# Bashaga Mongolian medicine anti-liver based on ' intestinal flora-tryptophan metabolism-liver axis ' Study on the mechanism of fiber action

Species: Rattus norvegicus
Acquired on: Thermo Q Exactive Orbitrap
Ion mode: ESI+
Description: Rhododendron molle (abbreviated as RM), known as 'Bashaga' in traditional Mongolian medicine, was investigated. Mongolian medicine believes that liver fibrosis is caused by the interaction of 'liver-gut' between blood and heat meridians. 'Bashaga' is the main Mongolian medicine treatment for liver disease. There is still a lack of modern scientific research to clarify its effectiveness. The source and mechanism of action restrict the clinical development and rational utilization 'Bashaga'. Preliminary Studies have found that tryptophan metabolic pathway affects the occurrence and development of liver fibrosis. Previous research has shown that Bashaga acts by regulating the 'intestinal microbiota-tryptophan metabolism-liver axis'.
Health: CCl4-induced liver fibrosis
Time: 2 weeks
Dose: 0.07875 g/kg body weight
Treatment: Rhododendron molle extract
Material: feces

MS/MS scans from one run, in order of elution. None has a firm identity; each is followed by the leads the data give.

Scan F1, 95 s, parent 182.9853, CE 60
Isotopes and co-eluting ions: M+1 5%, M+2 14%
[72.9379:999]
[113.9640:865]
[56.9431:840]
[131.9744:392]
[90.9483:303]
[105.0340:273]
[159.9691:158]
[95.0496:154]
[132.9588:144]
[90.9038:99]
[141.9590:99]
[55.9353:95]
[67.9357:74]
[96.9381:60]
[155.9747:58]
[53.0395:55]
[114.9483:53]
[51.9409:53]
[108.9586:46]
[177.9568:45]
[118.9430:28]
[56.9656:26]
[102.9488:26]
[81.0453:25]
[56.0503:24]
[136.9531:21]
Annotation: Likely inorganic or metal-containing ion.

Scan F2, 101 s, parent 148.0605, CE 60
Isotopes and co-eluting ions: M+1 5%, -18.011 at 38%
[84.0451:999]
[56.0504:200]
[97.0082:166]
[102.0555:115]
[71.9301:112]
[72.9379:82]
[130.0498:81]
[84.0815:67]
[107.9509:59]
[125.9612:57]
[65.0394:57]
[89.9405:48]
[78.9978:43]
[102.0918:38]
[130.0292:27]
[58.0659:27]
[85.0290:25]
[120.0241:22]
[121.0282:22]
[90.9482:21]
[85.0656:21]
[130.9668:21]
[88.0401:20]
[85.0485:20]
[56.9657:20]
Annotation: Neutral losses: CH2O2 to 102.0555, CH2O2 + H2O to 84.0451. Likely glutamic acid, NC(CCC(=O)O)C(=O)O (C5H9NO4, [M+H]+).
Possible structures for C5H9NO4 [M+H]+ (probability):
  glutamic acid, NC(CCC(=O)O)C(=O)O 0.88
  other 0.12

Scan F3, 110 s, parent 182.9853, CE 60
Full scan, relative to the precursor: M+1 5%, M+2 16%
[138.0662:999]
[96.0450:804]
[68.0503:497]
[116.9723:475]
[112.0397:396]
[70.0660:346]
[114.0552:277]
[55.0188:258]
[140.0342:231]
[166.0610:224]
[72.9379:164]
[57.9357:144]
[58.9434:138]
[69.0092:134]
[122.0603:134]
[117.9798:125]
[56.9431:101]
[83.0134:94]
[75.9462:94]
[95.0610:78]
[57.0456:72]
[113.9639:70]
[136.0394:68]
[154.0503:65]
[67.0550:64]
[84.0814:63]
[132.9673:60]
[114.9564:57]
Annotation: Likely inorganic or metal-containing ion. A better scan would help confirm this.

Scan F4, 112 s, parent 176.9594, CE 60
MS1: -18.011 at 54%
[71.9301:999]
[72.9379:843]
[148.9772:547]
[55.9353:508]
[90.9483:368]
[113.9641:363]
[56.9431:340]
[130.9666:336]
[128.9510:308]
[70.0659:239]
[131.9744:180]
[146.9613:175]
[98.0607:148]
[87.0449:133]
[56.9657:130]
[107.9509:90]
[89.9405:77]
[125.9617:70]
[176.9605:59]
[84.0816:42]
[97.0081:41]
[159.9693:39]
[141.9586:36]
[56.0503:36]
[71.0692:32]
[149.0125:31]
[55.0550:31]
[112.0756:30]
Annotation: Likely inorganic or metal-containing ion.

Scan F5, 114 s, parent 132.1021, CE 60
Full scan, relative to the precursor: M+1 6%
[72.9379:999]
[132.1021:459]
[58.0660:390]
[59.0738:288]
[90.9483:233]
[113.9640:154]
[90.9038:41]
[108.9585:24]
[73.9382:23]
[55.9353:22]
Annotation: Likely formula C6H13NO2 ([M+H]+, ion C6H14NO2+). Some main peaks are unassigned, so the spectrum may be mixed.

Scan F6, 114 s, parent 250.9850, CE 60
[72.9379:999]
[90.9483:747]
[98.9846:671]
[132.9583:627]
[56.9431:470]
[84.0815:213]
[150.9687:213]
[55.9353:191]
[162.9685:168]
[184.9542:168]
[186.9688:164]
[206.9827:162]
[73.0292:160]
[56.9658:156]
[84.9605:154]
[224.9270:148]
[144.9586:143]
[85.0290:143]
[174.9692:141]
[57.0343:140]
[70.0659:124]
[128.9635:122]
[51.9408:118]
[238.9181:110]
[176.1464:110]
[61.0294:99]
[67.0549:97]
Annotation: Likely inorganic or metal-containing ion.

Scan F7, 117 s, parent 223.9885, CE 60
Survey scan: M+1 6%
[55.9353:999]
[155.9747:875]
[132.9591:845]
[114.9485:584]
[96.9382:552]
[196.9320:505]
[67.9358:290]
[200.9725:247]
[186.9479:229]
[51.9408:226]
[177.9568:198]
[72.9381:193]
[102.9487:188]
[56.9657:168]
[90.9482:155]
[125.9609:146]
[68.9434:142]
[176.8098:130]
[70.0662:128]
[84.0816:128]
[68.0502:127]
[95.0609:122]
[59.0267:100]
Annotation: Likely inorganic or metal-containing ion.

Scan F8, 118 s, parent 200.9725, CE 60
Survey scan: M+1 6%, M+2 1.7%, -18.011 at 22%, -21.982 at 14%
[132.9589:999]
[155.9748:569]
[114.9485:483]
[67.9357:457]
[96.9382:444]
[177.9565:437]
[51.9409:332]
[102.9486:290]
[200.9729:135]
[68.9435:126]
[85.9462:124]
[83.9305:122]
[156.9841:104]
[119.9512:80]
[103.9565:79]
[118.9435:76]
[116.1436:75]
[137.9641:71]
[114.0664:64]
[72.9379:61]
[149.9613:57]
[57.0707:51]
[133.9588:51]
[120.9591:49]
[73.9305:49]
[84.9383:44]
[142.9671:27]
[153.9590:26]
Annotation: Likely inorganic or metal-containing ion.

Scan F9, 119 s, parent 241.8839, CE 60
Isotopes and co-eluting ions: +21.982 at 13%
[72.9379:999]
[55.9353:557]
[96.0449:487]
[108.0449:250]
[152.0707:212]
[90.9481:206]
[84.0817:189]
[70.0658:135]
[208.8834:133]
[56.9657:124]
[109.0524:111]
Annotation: Likely inorganic or metal-containing ion.

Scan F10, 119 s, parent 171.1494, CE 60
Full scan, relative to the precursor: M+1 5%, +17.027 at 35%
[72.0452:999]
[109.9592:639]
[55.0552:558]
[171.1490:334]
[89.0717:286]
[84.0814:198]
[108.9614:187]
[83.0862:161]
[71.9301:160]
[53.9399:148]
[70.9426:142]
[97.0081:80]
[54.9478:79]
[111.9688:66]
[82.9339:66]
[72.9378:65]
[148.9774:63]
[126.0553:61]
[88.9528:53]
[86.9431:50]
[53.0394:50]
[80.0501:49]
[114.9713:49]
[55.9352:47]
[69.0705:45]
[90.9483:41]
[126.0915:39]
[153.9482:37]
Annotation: Best ion formula, uncertain: C9H19N2O+.
Possible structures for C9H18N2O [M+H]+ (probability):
  3-Cyclohexyl-1,1-dimethylurea, CN(C)C(=O)NC1CCCCC1 0.15
  other 0.85

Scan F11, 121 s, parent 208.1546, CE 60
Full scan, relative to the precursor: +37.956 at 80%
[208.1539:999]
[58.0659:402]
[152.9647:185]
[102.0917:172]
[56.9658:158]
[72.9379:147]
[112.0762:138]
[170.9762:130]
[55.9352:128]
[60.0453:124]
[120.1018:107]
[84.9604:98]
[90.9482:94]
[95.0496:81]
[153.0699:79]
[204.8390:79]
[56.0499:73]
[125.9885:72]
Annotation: Best ion formula, uncertain: C9H22NO4+. A better scan would help confirm this.

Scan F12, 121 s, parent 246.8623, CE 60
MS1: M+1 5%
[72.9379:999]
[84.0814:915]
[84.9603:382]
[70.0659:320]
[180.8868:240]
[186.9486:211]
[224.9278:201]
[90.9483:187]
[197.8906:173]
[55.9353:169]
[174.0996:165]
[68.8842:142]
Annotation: Likely inorganic or metal-containing ion.

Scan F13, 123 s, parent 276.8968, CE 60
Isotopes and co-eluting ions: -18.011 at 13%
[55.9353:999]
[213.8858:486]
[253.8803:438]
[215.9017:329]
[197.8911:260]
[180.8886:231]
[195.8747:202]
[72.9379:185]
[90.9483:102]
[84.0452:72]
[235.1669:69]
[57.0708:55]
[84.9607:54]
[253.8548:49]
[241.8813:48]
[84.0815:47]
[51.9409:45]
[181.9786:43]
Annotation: Likely inorganic or metal-containing ion.

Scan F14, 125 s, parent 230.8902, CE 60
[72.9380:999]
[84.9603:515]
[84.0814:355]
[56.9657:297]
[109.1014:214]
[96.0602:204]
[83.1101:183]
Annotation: Likely inorganic or metal-containing ion.

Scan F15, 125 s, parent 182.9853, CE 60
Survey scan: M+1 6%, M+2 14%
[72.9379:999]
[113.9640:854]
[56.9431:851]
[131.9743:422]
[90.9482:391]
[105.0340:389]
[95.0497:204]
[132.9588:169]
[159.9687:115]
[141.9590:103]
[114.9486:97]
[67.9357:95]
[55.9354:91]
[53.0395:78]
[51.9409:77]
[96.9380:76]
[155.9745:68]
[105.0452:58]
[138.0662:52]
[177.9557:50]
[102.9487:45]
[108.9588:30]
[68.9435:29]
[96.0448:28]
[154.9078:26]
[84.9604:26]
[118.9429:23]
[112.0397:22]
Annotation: Likely inorganic or metal-containing ion.
